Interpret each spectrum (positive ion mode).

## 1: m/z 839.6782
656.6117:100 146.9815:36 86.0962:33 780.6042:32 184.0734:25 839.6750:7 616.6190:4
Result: Mass differences fit C3H9N to 780.6042. Small ions: 86.0962 C5H12N+. Eluted at 13.4 min.

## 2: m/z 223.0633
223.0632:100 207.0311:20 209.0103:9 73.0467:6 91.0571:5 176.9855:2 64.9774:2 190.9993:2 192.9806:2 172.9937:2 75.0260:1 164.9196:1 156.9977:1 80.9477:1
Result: Likely siloxane background ion. (p = 0.95). Eluted at 13.4 min.

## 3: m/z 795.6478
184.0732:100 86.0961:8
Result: A weak lead: PC 35:0, C43H86NO8P, [M+NH4]+. What was isolated is the M+2 isotope of that ion. (p = 0.64). Eluted at 13.4 min.

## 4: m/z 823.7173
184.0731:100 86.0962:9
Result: Ion formula probably C46H98N2O7P+. What was isolated is the M+2 isotope of that ion. (p = 0.59). Eluted at 13.4 min.

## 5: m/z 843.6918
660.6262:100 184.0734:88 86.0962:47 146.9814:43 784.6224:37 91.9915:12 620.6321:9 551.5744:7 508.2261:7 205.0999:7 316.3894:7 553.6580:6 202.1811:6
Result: Ion formula probably C46H97N2NaO7P+. Another ion of the same compound would help confirm this. (p = 0.73). Eluted at 13.4 min.

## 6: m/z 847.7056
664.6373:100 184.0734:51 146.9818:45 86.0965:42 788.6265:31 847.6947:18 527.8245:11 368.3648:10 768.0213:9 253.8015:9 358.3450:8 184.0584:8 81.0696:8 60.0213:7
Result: Small ions: 86.0965 C5H12N+, 81.0696 C6H9+. Eluted at 13.4 min.

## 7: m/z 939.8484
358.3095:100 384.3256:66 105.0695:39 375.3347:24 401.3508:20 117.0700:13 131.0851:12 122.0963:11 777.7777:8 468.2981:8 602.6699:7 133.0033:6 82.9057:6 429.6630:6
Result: Small ions: 131.0851 C10H11+, 122.0963 C8H12N+, 117.0700 C9H9+, 105.0695 C8H9+. Eluted at 13.5 min.

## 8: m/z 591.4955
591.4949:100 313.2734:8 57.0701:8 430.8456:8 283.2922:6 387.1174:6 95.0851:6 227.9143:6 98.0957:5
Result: Ion formula C35H68NaO5+; adduct and structure open. Another ion of the same compound would help confirm this. Eluted at 13.5 min.

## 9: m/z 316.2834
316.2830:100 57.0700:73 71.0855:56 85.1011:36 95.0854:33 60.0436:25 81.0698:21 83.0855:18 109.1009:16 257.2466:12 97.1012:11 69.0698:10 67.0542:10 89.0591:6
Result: Assigned ions: 95.0854 C7H11+, 85.1011 C6H13+, 81.0698 C6H9+, 71.0855 C5H11+, 60.0436 C2H6NO+, 57.0700 C4H9+. Ion formula probably C18H38NO3+. (p = 0.59). Eluted at 13.5 min.

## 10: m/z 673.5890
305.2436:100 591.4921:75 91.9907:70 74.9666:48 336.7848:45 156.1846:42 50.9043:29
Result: Ion formula probably C45H78NaO2+. A better scan would help confirm this. Some main peaks are unassigned, so the spectrum may be mixed. Eluted at 13.5 min.

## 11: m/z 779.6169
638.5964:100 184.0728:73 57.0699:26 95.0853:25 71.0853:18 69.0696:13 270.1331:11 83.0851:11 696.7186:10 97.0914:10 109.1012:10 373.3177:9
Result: Mass differences fit C2H8NO4P to 638.5964. Small ions: 95.0853 C7H11+, 83.0851 C6H11+, 71.0853 C5H11+, 69.0696 C5H9+, 57.0699 C4H9+. Eluted at 13.5 min.

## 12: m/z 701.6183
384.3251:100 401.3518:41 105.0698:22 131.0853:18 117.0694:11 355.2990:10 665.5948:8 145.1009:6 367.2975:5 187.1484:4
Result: Main product ions: 401.3518 C26H45N2O+, 384.3251 C26H42NO+, 131.0853 C10H11+, 105.0698 C8H9+. Ion formula probably C44H81N2O4+. (p = 0.67). Eluted at 13.6 min.
Candidates for C44H80N2O4 [M+H]+, with the chance of each: 47% CCCCCCC(O)CCCCCCCCCCC(=O)NCc1cccc(CNC(=O)CCCCCCCCCCC(O)CCCCCC)c1; 53% not listed

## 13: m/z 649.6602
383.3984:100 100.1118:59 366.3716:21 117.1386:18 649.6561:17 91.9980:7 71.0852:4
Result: Peaks explained: 383.3984 C24H51N2O+, 100.1118 C6H14N+. Tentatively N-[6-(octadecanoylamino)hexyl]octadecanamide, CCCCCCCCCCCCCCCCCC(=O)NCCCCCCNC(=O)CCCCCCCCCCCCCCCCC or a related isomer (C42H84N2O2, [M+H]+). Class: Fatty Acyls. (p = 0.62). Eluted at 13.6 min.
Candidates for C42H84N2O2 [M+H]+, with the chance of each: 62% N-[6-(octadecanoylamino)hexyl]octadecanamide, CCCCCCCCCCCCCCCCCC(=O)NCCCCCCNC(=O)CCCCCCCCCCCCCCCCC; 38% not listed

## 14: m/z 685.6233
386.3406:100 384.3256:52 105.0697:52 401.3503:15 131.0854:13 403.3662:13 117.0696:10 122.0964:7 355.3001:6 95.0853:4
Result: Main product ions: 386.3406 C26H44NO+, 384.3256 C26H42NO+, 105.0697 C8H9+. Ion formula probably C44H81N2O3+. (p = 0.67). Eluted at 13.6 min.
Candidates for C44H80N2O3 [M+H]+, with the chance of each: 15% CCCCCCCCCCCCCCCCCC(=O)NCc1cccc(CNC(=O)CCCCCCCCCCC(O)CCCCCC)c1; 4% CCCCCCCCCCCCCCCCCC(=O)NCc1ccc(CNC(=O)CCCCCCCCCCC(O)CCCCCC)cc1 (in silico); 81% not listed

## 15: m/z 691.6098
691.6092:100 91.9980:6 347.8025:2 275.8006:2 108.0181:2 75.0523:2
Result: Tentatively CCCCCCCCCCCCCCCCCC(=O)NCc1cccc(CNC(=O)CCCCCCCCCCCCCCCCC)c1 or a related isomer (C44H80N2O2, [M+Na]+). Another ion of the same compound would help confirm this. (p = 0.56). Eluted at 13.6 min.

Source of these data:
Organism: Homo sapiens
Acquired on: Thermo Q Exactive Orbitrap
Time: 24 hours
Material: lung cancer cells
Genotype: wild type
Method: reversed phase C18, positive mode
Strain: A549
Sample: treatment: 10pc FBS and [U-13C6] glucose
Project: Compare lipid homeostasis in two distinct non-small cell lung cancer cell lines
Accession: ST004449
